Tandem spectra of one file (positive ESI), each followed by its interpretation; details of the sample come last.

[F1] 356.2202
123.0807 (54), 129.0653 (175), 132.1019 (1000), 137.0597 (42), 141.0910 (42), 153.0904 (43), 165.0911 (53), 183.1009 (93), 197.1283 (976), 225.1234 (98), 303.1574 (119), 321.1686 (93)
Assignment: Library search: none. No confident formula. Small ions: 132.1019 C6H14NO2+, 129.0653 C5H9N2O2+, 123.0807 C8H11O+. Eluted at 3.2 min.

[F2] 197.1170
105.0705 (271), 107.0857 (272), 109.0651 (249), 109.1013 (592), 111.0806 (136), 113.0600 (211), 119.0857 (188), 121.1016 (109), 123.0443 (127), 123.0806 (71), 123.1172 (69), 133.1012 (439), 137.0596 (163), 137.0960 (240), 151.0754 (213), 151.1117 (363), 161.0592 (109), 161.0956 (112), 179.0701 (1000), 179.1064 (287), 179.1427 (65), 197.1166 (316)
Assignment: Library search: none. No confident formula. Small ions: 151.1117 C10H15O+, 133.1012 C10H13+, 109.1013 C8H13+, 107.0857 C8H11+, 105.0705 C8H9+. Eluted at 3.4 min.

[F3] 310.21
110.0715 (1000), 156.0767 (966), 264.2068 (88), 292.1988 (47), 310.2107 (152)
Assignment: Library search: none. No confident formula. Eluted at 3.4 min.

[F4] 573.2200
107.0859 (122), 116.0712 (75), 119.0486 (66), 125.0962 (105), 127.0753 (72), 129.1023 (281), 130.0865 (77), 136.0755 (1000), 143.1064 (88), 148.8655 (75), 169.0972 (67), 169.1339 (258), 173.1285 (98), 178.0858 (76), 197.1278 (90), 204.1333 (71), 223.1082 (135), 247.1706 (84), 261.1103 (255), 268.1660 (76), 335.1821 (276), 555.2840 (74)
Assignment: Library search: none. No confident formula. Small ions: 169.1339 C9H17N2O+, 136.0755 C8H10NO+, 129.1023 C6H13N2O+, 125.0962 C8H13O+, 107.0859 C8H11+. Possible markers: 136.0755 (tyrosine immonium). Eluted at 3.5 min.

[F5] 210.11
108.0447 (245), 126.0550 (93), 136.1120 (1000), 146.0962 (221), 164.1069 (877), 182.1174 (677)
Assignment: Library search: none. No confident formula. Eluted at 3.6 min.

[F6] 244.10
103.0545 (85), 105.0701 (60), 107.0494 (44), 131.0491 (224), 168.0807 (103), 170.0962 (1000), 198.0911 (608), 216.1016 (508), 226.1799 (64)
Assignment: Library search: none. No confident formula. Small ions: 105.0701 C8H9+. Eluted at 3.6 min.

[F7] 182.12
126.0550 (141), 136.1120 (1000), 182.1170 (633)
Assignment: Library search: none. No confident formula. Eluted at 3.6 min.

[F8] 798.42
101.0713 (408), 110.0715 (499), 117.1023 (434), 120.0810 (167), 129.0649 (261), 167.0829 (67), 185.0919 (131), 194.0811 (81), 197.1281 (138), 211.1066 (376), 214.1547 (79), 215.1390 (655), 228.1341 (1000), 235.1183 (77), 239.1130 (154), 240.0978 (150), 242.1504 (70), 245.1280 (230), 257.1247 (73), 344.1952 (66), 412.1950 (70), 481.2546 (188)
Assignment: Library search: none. No confident formula. Small ions: 120.0810 C8H10N+, 117.1023 C5H13N2O+, 101.0713 C4H9N2O+. Possible markers: 120.0810 (phenylalanine immonium). Eluted at 3.7 min.

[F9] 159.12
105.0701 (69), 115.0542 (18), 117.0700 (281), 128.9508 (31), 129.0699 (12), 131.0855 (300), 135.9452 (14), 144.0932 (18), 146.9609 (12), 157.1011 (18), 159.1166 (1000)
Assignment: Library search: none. No confident formula. Eluted at 3.7 min.

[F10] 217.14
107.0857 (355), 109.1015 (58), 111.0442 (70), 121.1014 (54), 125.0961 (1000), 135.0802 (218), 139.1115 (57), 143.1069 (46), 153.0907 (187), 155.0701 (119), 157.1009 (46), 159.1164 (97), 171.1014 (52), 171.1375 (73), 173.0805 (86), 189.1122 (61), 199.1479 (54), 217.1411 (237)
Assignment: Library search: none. No confident formula. Small ions: 171.1014 C9H15O3+. Eluted at 3.9 min.

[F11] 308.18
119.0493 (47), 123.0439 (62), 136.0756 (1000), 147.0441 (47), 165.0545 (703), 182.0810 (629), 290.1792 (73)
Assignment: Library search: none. No confident formula. Small ions: 136.0756 C8H10NO+. Possible markers: 136.0756 (tyrosine immonium). Eluted at 3.9 min.

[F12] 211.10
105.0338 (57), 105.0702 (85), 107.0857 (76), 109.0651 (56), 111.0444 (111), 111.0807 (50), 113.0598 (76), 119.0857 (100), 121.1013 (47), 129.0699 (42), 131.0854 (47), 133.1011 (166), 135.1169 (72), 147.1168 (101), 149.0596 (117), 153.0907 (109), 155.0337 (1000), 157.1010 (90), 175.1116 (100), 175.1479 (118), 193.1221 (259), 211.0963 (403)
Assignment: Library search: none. No confident formula. Small ions: 157.1010 C12H13+, 147.1168 C11H15+, 133.1011 C10H13+, 119.0857 C9H11+, 105.0702 C8H9+. Eluted at 3.9 min.

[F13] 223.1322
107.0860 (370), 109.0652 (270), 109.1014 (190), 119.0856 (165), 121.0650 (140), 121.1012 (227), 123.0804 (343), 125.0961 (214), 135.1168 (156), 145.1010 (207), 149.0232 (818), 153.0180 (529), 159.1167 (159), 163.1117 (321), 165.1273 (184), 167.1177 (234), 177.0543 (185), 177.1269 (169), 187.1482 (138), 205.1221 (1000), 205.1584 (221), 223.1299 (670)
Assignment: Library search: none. No confident formula. Small ions: 167.1177 C9H15N2O+, 163.1117 C11H15O+, 123.0804 C8H11O+, 109.0652 C7H9O+, 107.0860 C8H11+. Eluted at 4.0 min.

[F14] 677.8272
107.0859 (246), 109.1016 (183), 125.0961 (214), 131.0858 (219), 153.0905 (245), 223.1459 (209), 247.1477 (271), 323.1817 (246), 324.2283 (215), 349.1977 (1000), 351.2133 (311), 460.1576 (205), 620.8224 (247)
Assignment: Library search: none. No confident formula. Small ions: 131.0858 C10H11+, 125.0961 C8H13O+, 109.1016 C8H13+, 107.0859 C8H11+. Eluted at 4.0 min.

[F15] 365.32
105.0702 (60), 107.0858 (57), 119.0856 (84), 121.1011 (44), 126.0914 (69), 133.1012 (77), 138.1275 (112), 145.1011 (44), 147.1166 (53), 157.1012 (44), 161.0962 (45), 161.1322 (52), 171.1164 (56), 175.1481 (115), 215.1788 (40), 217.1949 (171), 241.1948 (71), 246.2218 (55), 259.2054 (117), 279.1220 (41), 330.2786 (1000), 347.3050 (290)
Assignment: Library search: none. No confident formula. Small ions: 138.1275 C9H16N+, 133.1012 C10H13+, 126.0914 C7H12NO+, 119.0856 C9H11+, 105.0702 C8H9+. Eluted at 4.0 min.

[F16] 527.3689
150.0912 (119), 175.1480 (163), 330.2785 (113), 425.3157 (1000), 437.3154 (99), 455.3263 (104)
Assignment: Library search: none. No confident formula. Small ions: 150.0912 C9H12NO+. Eluted at 4.0 min.

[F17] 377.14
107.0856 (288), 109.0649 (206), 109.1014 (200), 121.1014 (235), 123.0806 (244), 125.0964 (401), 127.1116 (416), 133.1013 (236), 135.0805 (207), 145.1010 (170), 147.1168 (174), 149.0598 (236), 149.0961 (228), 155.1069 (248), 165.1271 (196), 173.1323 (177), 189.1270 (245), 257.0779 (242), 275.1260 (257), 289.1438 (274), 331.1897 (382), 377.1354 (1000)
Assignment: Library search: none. No confident formula. Small ions: 155.1069 C9H15O2+, 127.1116 C8H15O+, 125.0964 C8H13O+, 123.0806 C8H11O+, 107.0856 C8H11+. Eluted at 4.0 min.

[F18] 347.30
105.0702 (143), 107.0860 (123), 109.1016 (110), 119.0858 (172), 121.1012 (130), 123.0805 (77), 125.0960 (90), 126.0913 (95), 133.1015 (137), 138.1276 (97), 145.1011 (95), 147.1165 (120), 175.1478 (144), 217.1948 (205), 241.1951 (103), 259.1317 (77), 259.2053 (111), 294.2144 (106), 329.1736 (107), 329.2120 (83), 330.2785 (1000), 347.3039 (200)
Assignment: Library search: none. No confident formula. Small ions: 133.1015 C10H13+, 121.1012 C9H13+, 119.0858 C9H11+, 107.0860 C8H11+, 105.0702 C8H9+. Eluted at 4.1 min.

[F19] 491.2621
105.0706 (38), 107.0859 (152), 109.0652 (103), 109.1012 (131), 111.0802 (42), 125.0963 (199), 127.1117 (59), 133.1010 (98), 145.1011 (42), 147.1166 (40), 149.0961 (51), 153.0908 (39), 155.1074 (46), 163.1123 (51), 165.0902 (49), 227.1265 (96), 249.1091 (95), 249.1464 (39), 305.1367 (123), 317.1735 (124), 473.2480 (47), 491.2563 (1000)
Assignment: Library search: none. No confident formula. Small ions: 133.1010 C10H13+, 125.0963 C8H13O+, 109.1012 C8H13+, 109.0652 C7H9O+, 107.0859 C8H11+. Eluted at 4.1 min.

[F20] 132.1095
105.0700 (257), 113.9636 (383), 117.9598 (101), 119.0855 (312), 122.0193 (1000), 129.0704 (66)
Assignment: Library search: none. No confident formula. Eluted at 4.2 min.

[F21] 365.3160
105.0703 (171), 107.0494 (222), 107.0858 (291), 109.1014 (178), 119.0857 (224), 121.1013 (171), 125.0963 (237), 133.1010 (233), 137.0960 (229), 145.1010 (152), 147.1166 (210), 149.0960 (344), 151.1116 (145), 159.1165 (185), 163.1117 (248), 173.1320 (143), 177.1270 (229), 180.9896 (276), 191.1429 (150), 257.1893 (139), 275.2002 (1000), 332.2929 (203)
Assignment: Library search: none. No confident formula. Small ions: 163.1117 C11H15O+, 149.0960 C10H13O+, 133.1010 C10H13+, 125.0963 C8H13O+, 107.0858 C8H11+. Eluted at 4.2 min.

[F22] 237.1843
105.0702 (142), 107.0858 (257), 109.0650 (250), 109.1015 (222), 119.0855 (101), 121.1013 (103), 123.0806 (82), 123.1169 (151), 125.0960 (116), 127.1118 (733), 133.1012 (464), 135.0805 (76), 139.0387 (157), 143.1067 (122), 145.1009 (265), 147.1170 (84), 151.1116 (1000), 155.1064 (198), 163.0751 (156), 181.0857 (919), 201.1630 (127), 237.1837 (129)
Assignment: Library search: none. No confident formula. Small ions: 151.1116 C10H15O+, 133.1012 C10H13+, 127.1118 C8H15O+, 109.0650 C7H9O+, 107.0858 C8H11+. Eluted at 4.3 min.

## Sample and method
Organisms in the study include: Homo sapiens, Felis catus
Acquired on: qExactive
Preparation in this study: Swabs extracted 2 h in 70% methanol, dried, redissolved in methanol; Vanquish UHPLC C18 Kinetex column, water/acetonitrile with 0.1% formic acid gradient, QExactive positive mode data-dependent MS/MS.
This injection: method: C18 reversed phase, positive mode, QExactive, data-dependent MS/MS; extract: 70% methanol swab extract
Project: Fermentation Festival Samples GNPS
Repository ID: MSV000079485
